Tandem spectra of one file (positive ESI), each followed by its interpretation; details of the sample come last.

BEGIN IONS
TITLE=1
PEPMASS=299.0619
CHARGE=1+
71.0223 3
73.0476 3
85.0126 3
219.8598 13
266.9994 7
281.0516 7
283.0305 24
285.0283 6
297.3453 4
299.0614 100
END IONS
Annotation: Likely metal adduct ion. It comes off at 0.3 min.

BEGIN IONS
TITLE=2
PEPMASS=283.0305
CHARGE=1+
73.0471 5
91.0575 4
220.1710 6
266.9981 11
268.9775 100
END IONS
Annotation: Likely inorganic or metal-containing ion. It comes off at 0.4 min.

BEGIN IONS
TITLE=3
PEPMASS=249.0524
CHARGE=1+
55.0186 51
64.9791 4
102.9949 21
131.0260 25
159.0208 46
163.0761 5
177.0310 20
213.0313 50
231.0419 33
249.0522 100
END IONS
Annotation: Best ion formula, uncertain: C9H14O6P+. It comes off at 0.4 min.
Fragment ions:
- 249.0522 = C9H14O6P+ precursor
- 231.0419 = C9H12O5P+ (H2O lost)
- 213.0313 = C9H10O4P+ (2 H2O lost)
- 177.0310 = C6H10O4P+ (C3H4O2 lost)
- 159.0208 = C6H8O3P+ (C3H6O3 lost)
- 55.0186 = C3H3O+
Chance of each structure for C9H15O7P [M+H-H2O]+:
- 3-[bis(2-carboxyethyl)phosphoryl]propanoic acid, O=C(O)CCP(=O)(CCC(=O)O)CCC(=O)O (0.30)
- not listed (0.70)

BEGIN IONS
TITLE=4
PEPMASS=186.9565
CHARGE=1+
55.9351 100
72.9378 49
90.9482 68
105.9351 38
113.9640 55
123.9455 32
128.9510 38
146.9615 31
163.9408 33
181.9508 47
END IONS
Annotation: Likely inorganic or metal-containing ion. It comes off at 0.4 min.

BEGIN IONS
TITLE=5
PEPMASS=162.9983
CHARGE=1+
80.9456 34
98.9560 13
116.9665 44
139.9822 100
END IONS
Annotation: Likely inorganic or metal-containing ion. It comes off at 0.4 min.

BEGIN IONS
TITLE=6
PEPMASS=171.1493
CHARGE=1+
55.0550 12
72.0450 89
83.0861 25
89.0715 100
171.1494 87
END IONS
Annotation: C9H19N2O+; most likely C9H18N2O as [M+H]+. No structure assigned. It comes off at 0.4 min.
Fragment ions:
- 171.1494 = C9H19N2O+ precursor
- 89.0715 = C3H9N2O+ (C6H10 lost)
- 83.0861 = C6H11+ (C3H8N2O lost)
- 72.0450 = C3H6NO+ (C6H13N lost)
- 55.0550 = C4H7+
Chance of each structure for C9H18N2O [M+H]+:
- 3-Cyclohexyl-1,1-dimethylurea, CN(C)C(=O)NC1CCCCC1 (0.24)
- not listed (0.76)

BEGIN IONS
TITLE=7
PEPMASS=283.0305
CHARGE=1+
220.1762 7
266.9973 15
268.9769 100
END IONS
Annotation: Likely inorganic or metal-containing ion. It comes off at 0.5 min.

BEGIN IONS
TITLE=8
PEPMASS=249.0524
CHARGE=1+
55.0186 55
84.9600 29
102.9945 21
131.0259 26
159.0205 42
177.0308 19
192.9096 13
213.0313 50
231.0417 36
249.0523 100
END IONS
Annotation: Best ion formula, uncertain: C9H14O6P+. It comes off at 0.5 min.
Fragment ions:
- 249.0523 = C9H14O6P+ precursor
- 231.0417 = C9H12O5P+ (H2O lost)
- 213.0313 = C9H10O4P+ (2 H2O lost)
- 177.0308 = C6H10O4P+ (C3H4O2 lost)
- 159.0205 = C6H8O3P+ (C3H6O3 lost)
- 55.0186 = C3H3O+
Chance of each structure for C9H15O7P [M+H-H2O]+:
- 3-[bis(2-carboxyethyl)phosphoryl]propanoic acid, O=C(O)CCP(=O)(CCC(=O)O)CCC(=O)O (0.30)
- not listed (0.70)

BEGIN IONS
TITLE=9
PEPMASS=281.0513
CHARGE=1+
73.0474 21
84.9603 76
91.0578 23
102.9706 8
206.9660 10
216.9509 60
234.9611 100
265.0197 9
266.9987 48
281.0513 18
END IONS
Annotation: Likely siloxane background ion. This scan alone may not settle the call. It comes off at 0.5 min.

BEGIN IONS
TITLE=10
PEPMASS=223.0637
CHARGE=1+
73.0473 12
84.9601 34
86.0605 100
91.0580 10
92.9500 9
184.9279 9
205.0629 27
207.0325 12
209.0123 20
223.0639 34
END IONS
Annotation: Unassigned. It comes off at 0.6 min.

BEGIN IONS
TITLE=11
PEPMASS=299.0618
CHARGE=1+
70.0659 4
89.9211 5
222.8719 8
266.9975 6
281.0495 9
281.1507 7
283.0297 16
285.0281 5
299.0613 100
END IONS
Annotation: Likely inorganic or metal-containing ion. This scan alone may not settle the call. It comes off at 0.6 min.

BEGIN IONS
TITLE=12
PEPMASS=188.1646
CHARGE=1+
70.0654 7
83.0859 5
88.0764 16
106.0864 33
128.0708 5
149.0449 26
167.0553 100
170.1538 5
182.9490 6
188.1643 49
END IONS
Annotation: Best ion formula, uncertain: C10H22NO2+. Another ion of the same compound would help confirm this. It comes off at 0.7 min.

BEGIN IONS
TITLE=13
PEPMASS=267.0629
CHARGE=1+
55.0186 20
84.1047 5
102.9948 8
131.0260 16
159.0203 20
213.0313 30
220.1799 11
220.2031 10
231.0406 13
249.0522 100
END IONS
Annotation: [M+H]+ of C9H15O7P; best candidate, uncertain: 3-[bis(2-carboxyethyl)phosphoryl]propanoic acid, O=C(O)CCP(=O)(CCC(=O)O)CCC(=O)O. Likely class: Carboxylic acids and derivatives. It comes off at 0.7 min.
Fragment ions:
- 249.0522 = C9H14O6P+ (H2O lost)
- 213.0313 = C9H10O4P+ (3 H2O lost)
- 159.0203 = C6H8O3P+
- 55.0186 = C3H3O+
Chance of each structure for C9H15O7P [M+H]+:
- 3-[bis(2-carboxyethyl)phosphoryl]propanoic acid, O=C(O)CCP(=O)(CCC(=O)O)CCC(=O)O (0.54)
- not listed (0.46)

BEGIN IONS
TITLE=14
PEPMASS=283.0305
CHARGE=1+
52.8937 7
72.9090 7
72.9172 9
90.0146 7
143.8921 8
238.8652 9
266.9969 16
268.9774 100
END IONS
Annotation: Likely inorganic or metal-containing ion. It comes off at 0.7 min.

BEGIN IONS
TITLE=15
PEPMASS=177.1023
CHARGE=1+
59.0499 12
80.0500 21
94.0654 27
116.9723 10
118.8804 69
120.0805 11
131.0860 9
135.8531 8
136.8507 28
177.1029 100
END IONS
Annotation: Best ion formula, uncertain: C10H13N2O+. It comes off at 0.8 min.

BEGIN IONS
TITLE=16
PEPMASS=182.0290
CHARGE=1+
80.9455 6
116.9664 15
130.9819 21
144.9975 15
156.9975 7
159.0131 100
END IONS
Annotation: Likely inorganic or metal-containing ion. This scan alone may not settle the call. It comes off at 0.8 min.

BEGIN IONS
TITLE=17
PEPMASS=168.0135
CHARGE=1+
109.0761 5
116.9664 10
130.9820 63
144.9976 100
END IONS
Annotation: Likely inorganic or metal-containing ion. This scan alone may not settle the call. It comes off at 0.8 min.

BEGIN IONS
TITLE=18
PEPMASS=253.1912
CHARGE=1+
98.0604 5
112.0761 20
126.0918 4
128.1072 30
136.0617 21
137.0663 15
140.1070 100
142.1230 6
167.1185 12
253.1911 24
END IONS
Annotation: Best ion formula, uncertain: C14H25N2O2+. It comes off at 0.8 min.
Fragment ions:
- 253.1911 = C14H25N2O2+ precursor
- 167.1185 = C9H15N2O+ (C5H10O lost)
- 142.1230 = C8H16NO+
- 140.1070 = C8H14NO+
- 128.1072 = C7H14NO+
- 126.0918 = C7H12NO+
- 112.0761 = C6H10NO+
- 98.0604 = C5H8NO+

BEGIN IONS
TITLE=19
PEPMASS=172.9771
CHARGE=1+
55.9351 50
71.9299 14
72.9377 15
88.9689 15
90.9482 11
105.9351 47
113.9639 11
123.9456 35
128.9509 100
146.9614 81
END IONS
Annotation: Likely inorganic or metal-containing ion. It comes off at 0.8 min.

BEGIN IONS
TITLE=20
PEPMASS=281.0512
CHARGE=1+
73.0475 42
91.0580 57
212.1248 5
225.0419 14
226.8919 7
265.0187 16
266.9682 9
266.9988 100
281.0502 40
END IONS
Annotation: Likely siloxane background ion. It comes off at 0.8 min.

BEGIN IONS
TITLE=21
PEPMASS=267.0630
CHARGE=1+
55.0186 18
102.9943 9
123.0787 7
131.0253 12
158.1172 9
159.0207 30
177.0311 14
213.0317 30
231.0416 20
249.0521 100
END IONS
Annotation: [M+H]+ of C9H15O7P; best candidate, uncertain: 3-[bis(2-carboxyethyl)phosphoryl]propanoic acid, O=C(O)CCP(=O)(CCC(=O)O)CCC(=O)O. It comes off at 0.8 min.
Fragment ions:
- 249.0521 = C9H14O6P+ (H2O lost)
- 231.0416 = C9H12O5P+ (2 H2O lost)
- 213.0317 = C9H10O4P+ (3 H2O lost)
- 177.0311 = C6H10O4P+ (C3H6O3 lost)
- 159.0207 = C6H8O3P+
- 55.0186 = C3H3O+
Chance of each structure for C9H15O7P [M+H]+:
- 3-[bis(2-carboxyethyl)phosphoryl]propanoic acid, O=C(O)CCP(=O)(CCC(=O)O)CCC(=O)O (0.55)
- not listed (0.45)

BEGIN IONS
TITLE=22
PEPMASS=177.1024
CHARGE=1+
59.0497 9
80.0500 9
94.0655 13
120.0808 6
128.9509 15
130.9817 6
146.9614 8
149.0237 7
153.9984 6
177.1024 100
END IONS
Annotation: C10H13N2O+; most likely C10H12N2O as [M+H]+. No structure assigned. It comes off at 0.9 min.

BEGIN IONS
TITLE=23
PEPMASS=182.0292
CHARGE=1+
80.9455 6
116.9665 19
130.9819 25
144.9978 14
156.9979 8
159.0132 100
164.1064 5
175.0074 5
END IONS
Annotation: Likely inorganic or metal-containing ion. This scan alone may not settle the call. It comes off at 0.9 min.

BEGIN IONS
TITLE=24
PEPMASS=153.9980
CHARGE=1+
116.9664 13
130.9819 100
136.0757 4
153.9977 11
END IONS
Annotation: Likely inorganic or metal-containing ion. It comes off at 0.9 min.

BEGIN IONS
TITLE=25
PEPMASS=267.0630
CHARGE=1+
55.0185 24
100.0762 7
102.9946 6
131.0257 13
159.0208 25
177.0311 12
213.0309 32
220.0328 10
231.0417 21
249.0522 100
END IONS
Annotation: [M+H]+ of C9H15O7P; best candidate, uncertain: 3-[bis(2-carboxyethyl)phosphoryl]propanoic acid, O=C(O)CCP(=O)(CCC(=O)O)CCC(=O)O. Likely class: Carboxylic acids and derivatives. It comes off at 0.9 min.
Fragment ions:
- 249.0522 = C9H14O6P+ (H2O lost)
- 231.0417 = C9H12O5P+ (2 H2O lost)
- 213.0309 = C9H10O4P+ (3 H2O lost)
- 177.0311 = C6H10O4P+ (C3H6O3 lost)
- 159.0208 = C6H8O3P+
- 55.0185 = C3H3O+
Chance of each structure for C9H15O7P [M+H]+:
- 3-[bis(2-carboxyethyl)phosphoryl]propanoic acid, O=C(O)CCP(=O)(CCC(=O)O)CCC(=O)O (0.55)
- not listed (0.45)

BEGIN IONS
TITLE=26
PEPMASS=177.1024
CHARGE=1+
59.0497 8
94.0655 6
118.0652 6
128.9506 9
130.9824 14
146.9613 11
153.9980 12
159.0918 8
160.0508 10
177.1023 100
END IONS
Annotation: C10H13N2O+; most likely C10H12N2O as [M+H]+. No structure assigned. It comes off at 1.0 min.

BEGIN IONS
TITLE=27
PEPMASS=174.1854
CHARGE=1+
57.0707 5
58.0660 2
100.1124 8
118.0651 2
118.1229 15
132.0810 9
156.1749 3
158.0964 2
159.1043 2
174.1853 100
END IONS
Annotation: [M+H]+ of C10H23NO, probably 2-(dibutylamino)ethanol, CCCCN(CCO)CCCC. Likely class: Organonitrogen compounds. It comes off at 1.0 min.
Fragment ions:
- 174.1853 = C10H24NO+ precursor
- 156.1749 = C10H22N+ (H2O lost)
- 118.1229 = C6H16NO+ (C4H8 lost)
- 100.1124 = C6H14N+ (C4H10O lost)
- 58.0660 = C3H8N+
- 57.0707 = C4H9+
Chance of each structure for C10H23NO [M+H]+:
- 2-(dibutylamino)ethanol, CCCCN(CCO)CCCC (0.80)
- not listed (0.20)

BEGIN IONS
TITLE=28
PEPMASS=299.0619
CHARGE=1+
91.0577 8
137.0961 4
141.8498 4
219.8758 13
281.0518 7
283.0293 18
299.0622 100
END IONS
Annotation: Neutral losses: H2O to 281.0518. It comes off at 1.0 min.

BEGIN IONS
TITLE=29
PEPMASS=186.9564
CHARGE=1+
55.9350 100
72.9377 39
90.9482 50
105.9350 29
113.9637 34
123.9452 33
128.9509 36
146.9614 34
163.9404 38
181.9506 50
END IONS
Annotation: Likely inorganic or metal-containing ion. It comes off at 1.0 min.

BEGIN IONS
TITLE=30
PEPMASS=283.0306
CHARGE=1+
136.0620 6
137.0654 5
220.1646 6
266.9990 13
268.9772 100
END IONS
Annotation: Likely inorganic or metal-containing ion. It comes off at 1.0 min.

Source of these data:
Source given for the study: environmental samples
Instrument: Q Exactive HF
Preparation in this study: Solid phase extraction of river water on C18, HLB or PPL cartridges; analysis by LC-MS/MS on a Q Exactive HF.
Material: river water dissolved organic matter
Extract: PPL solid phase extraction
Title: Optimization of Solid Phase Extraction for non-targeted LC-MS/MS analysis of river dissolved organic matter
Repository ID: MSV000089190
